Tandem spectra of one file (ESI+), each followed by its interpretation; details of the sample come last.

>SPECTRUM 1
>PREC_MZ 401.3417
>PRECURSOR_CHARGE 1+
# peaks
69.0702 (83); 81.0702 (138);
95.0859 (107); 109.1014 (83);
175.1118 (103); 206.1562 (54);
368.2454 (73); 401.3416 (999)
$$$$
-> Peaks explained: 95.0859 C7H11+, 81.0702 C6H9+. [M+H]+ of C27H44O2; probably 7-Oxocholesterol, CC(C)CCCC(C)C1CCC2C3C(=O)C=C4CC(O)CCC4(C)C3CCC12C or a near isomer. (p = 0.77). Observed at 523 s.
Candidates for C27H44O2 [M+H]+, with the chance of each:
  7-Oxocholesterol, CC(C)CCCC(C)C1CCC2C3C(=O)C=C4CC(O)CCC4(C)C3CCC12C 0.44
  CC(C)CCCC(C)C1CCC2C3CCC4=CC(=O)C(O)CC4(C)C3CCC12C 0.09
  CC(C)CCCC(C)C1CCC2C3CCC45OC4C(=O)CCC5(C)C3CCC12C 0.09
  CC(C)CCCC(C)C1CCC2C3CCC4=C(O)C(=O)CCC4(C)C3CCC12C 0.06
  CCCCCCCCC1CCC2C3C(=O)C=C4CC(O)CCC4(C)C3CCC12C 0.05
  something else 0.27

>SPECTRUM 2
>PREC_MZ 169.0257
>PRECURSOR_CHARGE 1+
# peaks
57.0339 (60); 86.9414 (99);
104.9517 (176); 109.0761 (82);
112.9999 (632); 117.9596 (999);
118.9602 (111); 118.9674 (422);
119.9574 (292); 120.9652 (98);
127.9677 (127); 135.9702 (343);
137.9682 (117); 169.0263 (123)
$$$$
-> Tentative composition C4H10O5P+. This scan alone may not settle the call. Some main peaks are unassigned, so the spectrum may be mixed. Observed at 531 s.

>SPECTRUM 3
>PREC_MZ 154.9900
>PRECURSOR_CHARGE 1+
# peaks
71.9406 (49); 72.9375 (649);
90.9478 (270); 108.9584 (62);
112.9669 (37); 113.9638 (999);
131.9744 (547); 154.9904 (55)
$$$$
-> Reads as inorganic or metal-containing ion. (p = 0.80). Observed at 529 s.

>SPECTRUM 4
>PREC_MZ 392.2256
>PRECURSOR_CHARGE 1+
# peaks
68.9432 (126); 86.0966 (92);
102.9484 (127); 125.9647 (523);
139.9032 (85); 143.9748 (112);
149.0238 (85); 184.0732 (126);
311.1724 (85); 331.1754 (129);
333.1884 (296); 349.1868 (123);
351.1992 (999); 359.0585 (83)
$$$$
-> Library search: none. Formula candidates: C22H34NO3S+ 0.36. By mass alone: 86.0966 C5H12N+. Observed at 529 s.

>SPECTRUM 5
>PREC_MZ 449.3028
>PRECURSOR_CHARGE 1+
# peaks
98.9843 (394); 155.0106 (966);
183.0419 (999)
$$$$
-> Tentative composition C23H46O6P+. This scan alone may not settle the call. (p = 0.73). Observed at 524 s.

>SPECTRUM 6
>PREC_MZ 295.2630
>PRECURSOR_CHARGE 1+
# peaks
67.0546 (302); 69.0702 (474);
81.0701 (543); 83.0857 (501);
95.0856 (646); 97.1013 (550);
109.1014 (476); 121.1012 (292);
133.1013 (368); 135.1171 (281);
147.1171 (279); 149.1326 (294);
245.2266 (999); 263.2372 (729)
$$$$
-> Fragments: 263.2372 C18H31O+, 245.2266 C18H29+, 97.1013 C7H13+, 95.0856 C7H11+, 83.0857 C6H11+, 81.0701 C6H9+. Tentatively the lipid FA 18:1;O methyl ester (C19H36O3, [M+H-H2O]+). (p = 0.66). Observed at 530 s.

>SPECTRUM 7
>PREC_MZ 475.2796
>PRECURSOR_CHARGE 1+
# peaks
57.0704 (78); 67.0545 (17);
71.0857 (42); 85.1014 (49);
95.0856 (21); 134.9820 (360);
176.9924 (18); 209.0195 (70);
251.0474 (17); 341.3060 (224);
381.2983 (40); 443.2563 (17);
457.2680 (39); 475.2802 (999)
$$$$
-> [M+Na]+ of C22H45O7P; a weak lead is CCCCCCCCCCCCCCCCCC(=O)OCC(O)COP(=O)(O)OC or something close to it. (p = 0.58). Observed at 524 s.
Candidates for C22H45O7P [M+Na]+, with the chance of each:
  CCCCCCCCCCCCCCCCCC(=O)OCC(O)COP(=O)(O)OC 0.58
  CCCCCCCCCCCCCCCCCC(=O)OC(CO)COP(=O)(O)OC (in silico) 0.05
  something else 0.37

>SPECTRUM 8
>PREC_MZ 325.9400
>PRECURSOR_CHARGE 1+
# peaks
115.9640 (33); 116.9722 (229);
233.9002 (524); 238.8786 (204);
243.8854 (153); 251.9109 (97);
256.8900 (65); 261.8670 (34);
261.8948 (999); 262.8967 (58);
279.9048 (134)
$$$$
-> Reads as inorganic or metal-containing ion. (p = 0.80). Observed at 532 s.

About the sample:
Organism or sample type: Mus musculus
Instrument: Q Exactive
Preparation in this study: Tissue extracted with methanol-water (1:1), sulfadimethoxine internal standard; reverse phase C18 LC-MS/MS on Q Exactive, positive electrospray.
Extract: methanol-water (1:1)
Method: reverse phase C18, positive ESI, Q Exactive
Dataset: ABX 3D Mouse Plates 1-16
Repository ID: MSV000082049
